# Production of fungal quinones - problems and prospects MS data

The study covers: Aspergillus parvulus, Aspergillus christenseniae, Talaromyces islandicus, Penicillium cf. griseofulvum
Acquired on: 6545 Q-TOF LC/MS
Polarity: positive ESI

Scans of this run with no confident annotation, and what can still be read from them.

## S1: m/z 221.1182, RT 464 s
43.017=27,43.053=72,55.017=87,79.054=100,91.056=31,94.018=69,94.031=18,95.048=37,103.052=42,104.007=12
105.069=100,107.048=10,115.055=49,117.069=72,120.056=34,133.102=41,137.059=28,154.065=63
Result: Ion C13H17O3+, likely [M+H]+ of C13H16O3; structure open.
Fragment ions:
- 137.059: C8H9O2+ (C5H8O lost)
- 120.056: C8H8O+•
- 117.069: C9H9+
- 115.055: C9H7+
- 107.048: C7H7O+
- 105.069: C8H9+
- 95.048: C6H7O+
- 79.054: C6H7+
- 55.017: C3H3O+
- 43.053: C3H7+
- 43.017: C2H3O+

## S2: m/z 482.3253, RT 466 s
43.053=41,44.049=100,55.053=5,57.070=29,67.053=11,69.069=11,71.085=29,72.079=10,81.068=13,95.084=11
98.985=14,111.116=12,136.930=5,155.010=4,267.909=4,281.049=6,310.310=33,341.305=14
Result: Likely the lipid LPE 18:0 (C23H48NO7P, [M+H]+).
Fragment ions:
- 341.305: C21H41O3+
- 310.310: C20H40NO+
- 155.010: C3H8O5P+
- 111.116: C8H15+
- 98.985: H4O4P+
- 71.085: C5H11+
- 69.069: C5H9+
- 67.053: C5H7+
- 57.070: C4H9+
- 55.053: C4H7+
- 44.049: C2H6N+
- 43.053: C3H7+

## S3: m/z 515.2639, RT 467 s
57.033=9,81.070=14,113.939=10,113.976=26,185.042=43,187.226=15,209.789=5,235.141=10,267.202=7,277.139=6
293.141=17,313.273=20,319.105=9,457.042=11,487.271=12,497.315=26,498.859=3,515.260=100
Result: Ion formula probably C27H40NaO8+.

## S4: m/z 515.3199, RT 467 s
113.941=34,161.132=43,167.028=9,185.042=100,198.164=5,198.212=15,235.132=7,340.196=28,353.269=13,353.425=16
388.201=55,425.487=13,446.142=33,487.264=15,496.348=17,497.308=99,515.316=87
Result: Losses from the precursor: H2O to 497.308. By mass alone: 161.132 C12H17+. No confident formula. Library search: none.

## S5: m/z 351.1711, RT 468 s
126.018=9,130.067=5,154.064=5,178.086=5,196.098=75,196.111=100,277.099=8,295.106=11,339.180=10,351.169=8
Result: Ion C21H23N2O3+, likely [M+H]+ of C21H22N2O3; structure open.
Fragment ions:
- 351.169: precursor
- 295.106: C17H15N2O3+ (C4H8 lost)
- 196.111: C14H14N+
- 196.098: C13H12N2+•
- 178.086: C10H12NO2+
- 154.064: C11H8N+
- 126.018: C5H4NO3+

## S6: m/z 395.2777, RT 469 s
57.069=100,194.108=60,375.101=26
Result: By mass alone: 57.069 C4H9+. Tentative formulas, best first: C18H39N2O7+, score 0.12. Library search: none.

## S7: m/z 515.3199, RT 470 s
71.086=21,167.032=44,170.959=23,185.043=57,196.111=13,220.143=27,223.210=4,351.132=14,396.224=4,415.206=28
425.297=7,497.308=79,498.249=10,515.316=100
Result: Losses from the precursor: H2O to 497.308. By mass alone: 71.086 C5H11+. No confident formula. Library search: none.

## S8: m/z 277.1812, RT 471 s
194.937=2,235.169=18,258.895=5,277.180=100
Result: Ion C17H25O3+, likely [M+H]+ of C17H24O3; structure open.
Fragment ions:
- 277.180: precursor
- 235.169: C15H23O2+ (C2H2O lost)

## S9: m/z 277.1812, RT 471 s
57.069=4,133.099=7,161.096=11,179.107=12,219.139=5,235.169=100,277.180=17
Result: Ion C17H25O3+, likely [M+H]+ of C17H24O3; structure open.
Fragment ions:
- 277.180: precursor
- 235.169: C15H23O2+ (C2H2O lost)
- 179.107: C11H15O2+ (C6H10O lost)
- 161.096: C11H13O+
- 57.069: C4H9+
Candidates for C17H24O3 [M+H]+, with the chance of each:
- (2,6-ditert-butyl-4-formylphenyl) acetate, CC(=O)Oc1c(C(C)(C)C)cc(C=O)cc1C(C)(C)C (6%)
- (2,4-ditert-butyl-6-formylphenyl) acetate, CC(=O)Oc1c(C=O)cc(C(C)(C)C)cc1C(C)(C)C (4%)
- (3,6-ditert-butyl-2-formylphenyl) acetate, CC(=O)Oc1c(C(C)(C)C)ccc(C(C)(C)C)c1C=O (4%)
- something else (86%)

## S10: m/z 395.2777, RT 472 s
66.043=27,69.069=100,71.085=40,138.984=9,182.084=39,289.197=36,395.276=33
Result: By mass alone: 71.085 C5H11+, 69.069 C5H9+. No confident formula. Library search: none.

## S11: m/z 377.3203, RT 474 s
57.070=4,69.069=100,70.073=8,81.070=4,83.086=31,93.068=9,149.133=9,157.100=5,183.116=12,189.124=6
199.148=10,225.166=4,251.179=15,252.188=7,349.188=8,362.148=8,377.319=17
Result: Ion C28H41+, likely [M+H-2H2O]+ of C28H44O2; structure open. Likely class: Steroids and steroid derivatives.
Fragment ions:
- 377.319: precursor
- 251.179: C19H23+
- 199.148: C15H19+
- 183.116: C14H15+
- 157.100: C12H13+
- 83.086: C6H11+
- 81.070: C6H9+
- 69.069: C5H9+
- 57.070: C4H9+
Candidates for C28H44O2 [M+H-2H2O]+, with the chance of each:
- 5,6-Epoxyergosterol, CC(C)C(C)C=CC(C)C1CCC2C3=CC4OC45CC(O)CCC5(C)C3CCC21C (10%)
- CC(C)C(C)C=CC(C)C1CCC2C3=CCC4(O)CC(O)CCC4(C)C3=CCC21C (in silico) (4%)
- CC(C)C(C)C=CC(C)C1CCC2C3=CC(O)C4=CC(O)CCC4(C)C3CCC21C (in silico) (4%)
- something else (82%)

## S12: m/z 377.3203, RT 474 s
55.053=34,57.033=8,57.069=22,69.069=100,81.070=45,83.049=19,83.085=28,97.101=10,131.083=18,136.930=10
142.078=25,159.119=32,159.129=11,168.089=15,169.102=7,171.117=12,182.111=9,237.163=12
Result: The ion is C28H41+. A better scan would help confirm this.
Fragment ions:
- 237.163: C18H21+
- 171.117: C13H15+
- 142.078: C11H10+•
- 97.101: C7H13+
- 83.085: C6H11+
- 81.070: C6H9+
- 69.069: C5H9+
- 57.069: C4H9+
- 55.053: C4H7+
Candidates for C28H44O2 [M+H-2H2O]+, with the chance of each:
- 1alpha-hydroxyvitamin D2, C=C1C(=CC=C2CCCC3(C)C2CCC3C(C)C=CC(C)C(C)C)CC(O)CC1O (33%)
- 5,6-Epoxyergosterol, CC(C)C(C)C=CC(C)C1CCC2C3=CC4OC45CC(O)CCC5(C)C3CCC21C (8%)
- CC(C)C(C)C=CC(C)C1CCC2C3=CC=C4CC(O)CC(O)C4(C)C3CCC21C (4%)
- something else (55%)

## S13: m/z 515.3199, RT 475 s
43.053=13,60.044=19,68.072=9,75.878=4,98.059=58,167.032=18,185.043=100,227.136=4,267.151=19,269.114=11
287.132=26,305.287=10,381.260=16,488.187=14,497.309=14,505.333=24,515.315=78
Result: By mass alone: 60.044 C2H6NO+, 43.053 C3H7+. No confident formula. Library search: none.

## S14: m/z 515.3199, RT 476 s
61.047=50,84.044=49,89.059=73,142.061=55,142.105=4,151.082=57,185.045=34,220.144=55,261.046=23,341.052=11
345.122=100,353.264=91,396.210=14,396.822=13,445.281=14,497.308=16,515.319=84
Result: Losses from the precursor: H2O to 497.308, C6H10O5 to 353.264. By mass alone: 89.059 C4H9O2+, 84.044 C4H6NO+. Often a marker: 89.059 (polyethylene glycol unit), 84.044 (glutamate or glutamine fragment); isomers are possible. No confident formula. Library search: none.

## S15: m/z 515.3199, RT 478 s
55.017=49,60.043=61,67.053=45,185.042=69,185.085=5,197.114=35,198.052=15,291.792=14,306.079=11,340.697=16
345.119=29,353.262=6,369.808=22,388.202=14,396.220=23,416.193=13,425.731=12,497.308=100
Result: By mass alone: 60.043 C2H6NO+, 55.017 C3H3O+. No confident formula. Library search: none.

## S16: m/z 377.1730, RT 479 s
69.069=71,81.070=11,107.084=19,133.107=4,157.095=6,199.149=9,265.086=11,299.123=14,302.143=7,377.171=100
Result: Losses from the precursor: C6H6 to 299.123. By mass alone: 81.070 C6H9+, 69.069 C5H9+. No confident formula. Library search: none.

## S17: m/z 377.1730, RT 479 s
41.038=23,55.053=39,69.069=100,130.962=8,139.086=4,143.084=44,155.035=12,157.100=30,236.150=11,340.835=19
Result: [M+Na]+ of C22H26O4, probably 2,2,4-Trimethylpentane-1,3-diyl dibenzoate, CC(C)C(OC(=O)c1ccccc1)C(C)(C)COC(=O)c1ccccc1.
Fragment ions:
- 157.100: C12H13+
- 143.084: C11H11+
- 69.069: C5H9+
- 55.053: C4H7+
- 41.038: C3H5+
Candidates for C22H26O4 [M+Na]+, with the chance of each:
- 2,2,4-Trimethylpentane-1,3-diyl dibenzoate, CC(C)C(OC(=O)c1ccccc1)C(C)(C)COC(=O)c1ccccc1 (76%)
- something else (24%)

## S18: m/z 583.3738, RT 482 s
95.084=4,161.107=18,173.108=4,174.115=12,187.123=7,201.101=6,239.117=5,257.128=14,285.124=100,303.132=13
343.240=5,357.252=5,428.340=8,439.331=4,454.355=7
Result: By mass alone: 161.107 C10H13N2+. Tentative formulas, best first: C34H51N2O6+, score 0.33; C32H52N2NaO6+, score 0.08. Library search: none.

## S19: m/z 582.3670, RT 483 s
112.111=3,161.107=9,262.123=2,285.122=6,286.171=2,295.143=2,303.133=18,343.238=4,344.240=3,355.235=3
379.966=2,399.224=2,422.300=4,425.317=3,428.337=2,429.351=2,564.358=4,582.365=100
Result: Tentative formulas, best first: C30H45FN9O2+, score 0.90; C32H48N5O5+, score 0.09. If right, neutral C30H44FN9O2, [M+H]+. Under C30H45FN9O2+: fragments: 564.358 C30H43FN9O+, 285.122 C9H14FN8O2+, 112.111 C7H14N+. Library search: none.

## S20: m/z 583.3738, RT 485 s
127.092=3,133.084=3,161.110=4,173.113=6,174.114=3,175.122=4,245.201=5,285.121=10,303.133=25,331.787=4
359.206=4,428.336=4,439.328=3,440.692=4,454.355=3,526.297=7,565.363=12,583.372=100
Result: No confident formula. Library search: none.

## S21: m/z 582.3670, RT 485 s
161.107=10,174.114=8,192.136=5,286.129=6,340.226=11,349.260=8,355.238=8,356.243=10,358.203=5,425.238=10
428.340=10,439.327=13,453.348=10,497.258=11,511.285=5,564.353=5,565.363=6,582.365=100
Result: Losses from the precursor: H2O to 564.353. No confident formula. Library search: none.

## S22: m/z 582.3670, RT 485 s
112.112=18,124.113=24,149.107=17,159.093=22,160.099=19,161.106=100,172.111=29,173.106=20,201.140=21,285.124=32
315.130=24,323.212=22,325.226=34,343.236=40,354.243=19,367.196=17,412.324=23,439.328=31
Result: By mass alone: 172.111 C12H14N+, 161.106 C10H13N2+, 112.112 C7H14N+. No confident formula. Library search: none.

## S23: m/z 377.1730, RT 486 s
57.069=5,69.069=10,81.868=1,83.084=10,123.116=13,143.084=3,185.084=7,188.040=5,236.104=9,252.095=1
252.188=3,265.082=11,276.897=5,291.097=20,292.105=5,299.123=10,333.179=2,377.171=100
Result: Losses from the precursor: C6H6 to 299.123. By mass alone: 123.116 C9H15+, 69.069 C5H9+, 57.069 C4H9+. No confident formula. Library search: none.

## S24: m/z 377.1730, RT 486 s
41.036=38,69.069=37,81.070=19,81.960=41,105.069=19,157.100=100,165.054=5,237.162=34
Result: By mass alone: 105.069 C8H9+, 81.070 C6H9+, 69.069 C5H9+. No confident formula. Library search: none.

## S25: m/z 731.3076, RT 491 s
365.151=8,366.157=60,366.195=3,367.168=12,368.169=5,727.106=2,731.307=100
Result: The ion at 366.157 would be the monomer if this is a proton-bound dimer. No confident formula. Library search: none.
